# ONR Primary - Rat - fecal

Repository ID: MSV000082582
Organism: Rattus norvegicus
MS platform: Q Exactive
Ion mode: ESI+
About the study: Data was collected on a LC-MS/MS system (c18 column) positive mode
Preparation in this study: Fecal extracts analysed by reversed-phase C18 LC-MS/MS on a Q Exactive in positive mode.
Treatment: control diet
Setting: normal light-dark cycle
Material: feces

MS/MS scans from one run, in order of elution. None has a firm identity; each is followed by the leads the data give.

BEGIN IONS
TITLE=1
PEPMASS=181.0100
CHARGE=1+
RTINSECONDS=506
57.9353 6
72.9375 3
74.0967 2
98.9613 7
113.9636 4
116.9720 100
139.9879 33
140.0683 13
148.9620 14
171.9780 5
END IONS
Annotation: Reads as inorganic or metal-containing ion.

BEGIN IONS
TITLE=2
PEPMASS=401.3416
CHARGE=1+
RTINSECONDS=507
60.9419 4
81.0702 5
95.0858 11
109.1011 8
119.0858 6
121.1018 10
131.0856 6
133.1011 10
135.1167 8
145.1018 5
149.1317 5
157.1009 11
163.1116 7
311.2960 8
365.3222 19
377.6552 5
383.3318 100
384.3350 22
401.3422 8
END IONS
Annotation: [M+H]+ of C27H44O2; a weak lead is 7-Oxocholesterol, CC(C)CCCC(C)C1CCC2C3C(=O)C=C4CC(O)CCC4(C)C3CCC12C or something close to it. Class: Steroids and steroid derivatives.
Structure candidates for C27H44O2 [M+H]+, most likely first: 7-Oxocholesterol, CC(C)CCCC(C)C1CCC2C3C(=O)C=C4CC(O)CCC4(C)C3CCC12C, p=16%; alfacalcidol, C=C1C(=CC=C2CCCC3(C)C2CCC3C(C)CCCC(C)C)CC(O)CC1O, p=12%; cholesta-5,7-dien-3beta,25-diol, CC(CCCC(C)(C)O)C1CCC2C3=CC=C4CC(O)CCC4(C)C3CCC21C, p=6%; C=C1CCC(O)CC1=CC=C1CC(O)CC2(C)C1CCC2C(C)CCCC(C)C, p=4%; cholesta-5,7-dien-3beta,4beta-diol, CC(C)CCCC(C)C1CCC2C3=CC=C4C(O)C(O)CCC4(C)C3CCC21C, p=4%; other, p=58%
Annotated peaks: 81.0702 C6H9+; 95.0858 C7H11+; 109.1011 C8H13+; 119.0858 C9H11+; 121.1018 C9H13+; 131.0856 C10H11+; 133.1011 C10H13+; 135.1167 C10H15+; 145.1018 C11H13+; 149.1317 C11H17+; 157.1009 C12H13+; 163.1116 C11H15O+; 311.2960 C20H39O2+ (loss of C7H6); 365.3222 C27H41+ (loss of 2 H2O); 383.3318 C27H43O+ (loss of H2O); 401.3422 C27H45O2+ precursor

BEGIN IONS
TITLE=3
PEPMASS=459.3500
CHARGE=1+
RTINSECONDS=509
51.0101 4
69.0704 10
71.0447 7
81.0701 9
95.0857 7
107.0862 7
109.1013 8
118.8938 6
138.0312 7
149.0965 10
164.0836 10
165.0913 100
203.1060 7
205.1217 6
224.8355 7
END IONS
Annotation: By mass alone: 149.0965 C10H13O+, 109.1013 C8H13+, 107.0862 C8H11+, 95.0857 C7H11+, 81.0701 C6H9+, 69.0704 C5H9+. Candidate ion formulas, none certain: C26H51O4S+ (score 0.22, explains 69%). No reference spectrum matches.

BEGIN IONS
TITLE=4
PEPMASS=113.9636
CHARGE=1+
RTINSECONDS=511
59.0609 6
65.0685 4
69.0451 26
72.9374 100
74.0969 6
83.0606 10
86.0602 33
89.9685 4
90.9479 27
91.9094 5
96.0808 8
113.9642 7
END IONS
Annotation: Reads as iron adduct ion (FeC2H4NO+).

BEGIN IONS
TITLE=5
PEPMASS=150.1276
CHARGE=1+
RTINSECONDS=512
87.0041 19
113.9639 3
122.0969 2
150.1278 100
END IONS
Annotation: Ion formula probably C10H16N+.

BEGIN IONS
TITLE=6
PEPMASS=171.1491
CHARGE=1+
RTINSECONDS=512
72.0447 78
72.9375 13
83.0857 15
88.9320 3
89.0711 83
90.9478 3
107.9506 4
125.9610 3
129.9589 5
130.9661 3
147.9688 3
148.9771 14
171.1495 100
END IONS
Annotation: Tentatively 3-Cyclohexyl-1,1-dimethylurea, CN(C)C(=O)NC1CCCCC1 (C9H18N2O, [M+H]+).
Structure candidates for C9H18N2O [M+H]+, most likely first: 3-Cyclohexyl-1,1-dimethylurea, CN(C)C(=O)NC1CCCCC1, p=58%; other, p=42%
Annotated peaks: 72.0447 C3H6NO+ (loss of C6H13N); 83.0857 C6H11+ (loss of C3H8N2O); 89.0711 C3H9N2O+ (loss of C6H10); 171.1495 C9H19N2O+ precursor

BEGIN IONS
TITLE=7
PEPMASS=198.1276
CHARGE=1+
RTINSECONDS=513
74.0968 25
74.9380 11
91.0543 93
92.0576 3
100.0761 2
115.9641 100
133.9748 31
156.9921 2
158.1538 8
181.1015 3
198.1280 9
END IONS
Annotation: Ion formula C14H16N+; adduct and structure open. Much of the strong signal is not assigned to this ion.

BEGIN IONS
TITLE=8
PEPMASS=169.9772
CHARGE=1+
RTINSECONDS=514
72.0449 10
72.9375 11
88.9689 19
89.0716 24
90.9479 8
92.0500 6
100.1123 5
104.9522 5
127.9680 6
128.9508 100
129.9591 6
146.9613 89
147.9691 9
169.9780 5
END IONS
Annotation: Reads as inorganic or metal-containing ion.

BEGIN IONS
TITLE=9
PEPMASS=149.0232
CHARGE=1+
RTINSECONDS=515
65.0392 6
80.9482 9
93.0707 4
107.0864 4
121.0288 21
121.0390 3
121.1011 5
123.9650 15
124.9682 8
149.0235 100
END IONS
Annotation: Ion formula C8H5O3+; adduct and structure open.

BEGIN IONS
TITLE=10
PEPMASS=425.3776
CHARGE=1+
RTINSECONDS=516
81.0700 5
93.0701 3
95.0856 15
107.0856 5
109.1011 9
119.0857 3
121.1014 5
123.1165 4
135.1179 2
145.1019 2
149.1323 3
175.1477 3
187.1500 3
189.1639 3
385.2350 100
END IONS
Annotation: Ion formula probably C30H49O+. Another ion of the same compound would help confirm this. Much of the strong signal is not assigned to this ion.

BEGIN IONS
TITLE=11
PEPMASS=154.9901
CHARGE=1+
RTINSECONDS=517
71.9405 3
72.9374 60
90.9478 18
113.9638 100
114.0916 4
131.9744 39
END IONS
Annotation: Reads as inorganic or metal-containing ion.

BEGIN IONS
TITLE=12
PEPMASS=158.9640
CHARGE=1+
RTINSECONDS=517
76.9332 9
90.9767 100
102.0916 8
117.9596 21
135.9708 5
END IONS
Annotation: Reads as inorganic or metal-containing ion.

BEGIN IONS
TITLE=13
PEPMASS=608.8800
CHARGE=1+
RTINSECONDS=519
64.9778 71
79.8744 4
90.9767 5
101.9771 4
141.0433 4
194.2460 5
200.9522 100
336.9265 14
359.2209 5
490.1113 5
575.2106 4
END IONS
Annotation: Reads as inorganic or metal-containing ion.

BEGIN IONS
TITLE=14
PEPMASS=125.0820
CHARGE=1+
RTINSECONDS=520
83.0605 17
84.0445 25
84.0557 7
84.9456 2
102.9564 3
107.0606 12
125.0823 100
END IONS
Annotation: Ion formula probably C5H9N4+.

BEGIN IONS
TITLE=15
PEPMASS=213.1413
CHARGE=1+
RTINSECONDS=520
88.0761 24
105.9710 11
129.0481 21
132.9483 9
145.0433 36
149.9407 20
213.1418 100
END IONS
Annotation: Reads as inorganic or metal-containing ion. This scan alone may not settle the call.
